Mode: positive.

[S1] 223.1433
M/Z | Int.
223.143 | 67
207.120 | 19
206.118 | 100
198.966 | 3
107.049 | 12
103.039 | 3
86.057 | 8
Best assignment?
Best ion formula, uncertain: C12H19N2O2+. A better scan would help confirm this. Confidence 0.88. Retention 0.6 min.
Peak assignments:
  m/z 223.143 precursor
  m/z 206.118 C12H16NO2+ loss of NH3
  m/z 107.049 C7H7O+ loss of C5H12N2O

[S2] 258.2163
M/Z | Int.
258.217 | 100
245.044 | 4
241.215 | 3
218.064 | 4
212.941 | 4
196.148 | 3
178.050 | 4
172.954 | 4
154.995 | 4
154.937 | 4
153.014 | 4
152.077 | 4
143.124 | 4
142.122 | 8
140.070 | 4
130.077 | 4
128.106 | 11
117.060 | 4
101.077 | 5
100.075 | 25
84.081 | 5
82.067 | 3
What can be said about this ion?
By mass alone: 84.081 C5H10N+. Possible markers: 84.081 (lysine or pipecolate immonium). Candidate ion formulas, none certain: C13H28N3O2+ 0.36. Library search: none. Retention 0.6 min.

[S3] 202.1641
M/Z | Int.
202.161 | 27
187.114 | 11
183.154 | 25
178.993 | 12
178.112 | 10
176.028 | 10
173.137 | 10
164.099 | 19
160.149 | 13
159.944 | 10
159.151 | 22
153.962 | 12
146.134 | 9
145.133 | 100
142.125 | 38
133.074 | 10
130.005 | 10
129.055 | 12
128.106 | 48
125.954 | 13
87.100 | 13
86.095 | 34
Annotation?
No confident formula. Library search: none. Retention 1.5 min.

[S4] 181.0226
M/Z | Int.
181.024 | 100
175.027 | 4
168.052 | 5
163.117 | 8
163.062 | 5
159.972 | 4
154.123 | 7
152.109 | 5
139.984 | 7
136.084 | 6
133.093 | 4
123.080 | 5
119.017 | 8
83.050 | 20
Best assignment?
No confident formula. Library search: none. Retention 2.7 min.

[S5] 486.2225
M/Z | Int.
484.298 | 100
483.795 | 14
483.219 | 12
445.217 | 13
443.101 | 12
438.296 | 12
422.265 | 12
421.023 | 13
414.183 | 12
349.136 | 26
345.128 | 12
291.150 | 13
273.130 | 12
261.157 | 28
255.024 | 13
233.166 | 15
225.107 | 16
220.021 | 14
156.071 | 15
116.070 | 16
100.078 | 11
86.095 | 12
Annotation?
By mass alone: 116.070 C5H10NO2+, 86.095 C5H12N+. No confident formula. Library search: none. Retention 3.3 min.

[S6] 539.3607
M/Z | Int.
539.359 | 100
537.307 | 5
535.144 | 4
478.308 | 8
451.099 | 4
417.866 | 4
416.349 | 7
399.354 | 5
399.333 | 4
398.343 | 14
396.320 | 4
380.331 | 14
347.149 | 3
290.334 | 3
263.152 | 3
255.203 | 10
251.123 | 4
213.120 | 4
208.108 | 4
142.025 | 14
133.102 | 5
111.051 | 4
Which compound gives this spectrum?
Mass differences fit C2H8NO4P to 398.343. By mass alone: 133.102 C10H13+. No confident formula. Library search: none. Retention 3.4 min.

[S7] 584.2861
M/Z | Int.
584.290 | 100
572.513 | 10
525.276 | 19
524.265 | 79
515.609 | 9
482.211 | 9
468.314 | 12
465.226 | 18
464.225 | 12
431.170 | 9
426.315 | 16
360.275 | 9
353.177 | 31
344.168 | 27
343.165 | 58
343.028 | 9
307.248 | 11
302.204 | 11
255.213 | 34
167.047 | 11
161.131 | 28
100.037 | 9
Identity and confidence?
Mass differences fit C2H4O2 to 524.265. Candidate ion formulas, none certain: C27H47NNaO9S+ 0.10. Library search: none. Retention 3.6 min.

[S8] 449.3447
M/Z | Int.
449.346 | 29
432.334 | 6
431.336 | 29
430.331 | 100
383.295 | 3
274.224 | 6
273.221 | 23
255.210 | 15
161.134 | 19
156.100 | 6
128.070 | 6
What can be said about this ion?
Ion formula C27H46NO4+; adduct and structure open. Likely class: Steroids and steroid derivatives. What was isolated is the M+1 isotope of that ion. Confidence 0.97. Retention 3.7 min.

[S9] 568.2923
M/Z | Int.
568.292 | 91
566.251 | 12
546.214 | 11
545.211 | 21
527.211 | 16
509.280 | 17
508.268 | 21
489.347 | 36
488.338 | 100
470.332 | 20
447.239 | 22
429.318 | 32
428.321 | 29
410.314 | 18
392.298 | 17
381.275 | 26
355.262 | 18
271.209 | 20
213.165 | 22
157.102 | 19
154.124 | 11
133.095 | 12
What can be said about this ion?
Mass differences fit C2H4O2 to 508.268. By mass alone: 157.102 C12H13+. No confident formula. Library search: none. Retention 4.0 min.

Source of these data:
Source: Homo sapiens
MS platform: impact
Time: day 18
Material: feces
Clinical group: healthy
Method: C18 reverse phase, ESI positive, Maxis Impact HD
Extract: ethanol-water (9:1)
Title: Malawi Legume Study
Tags: Stool, metabolomics
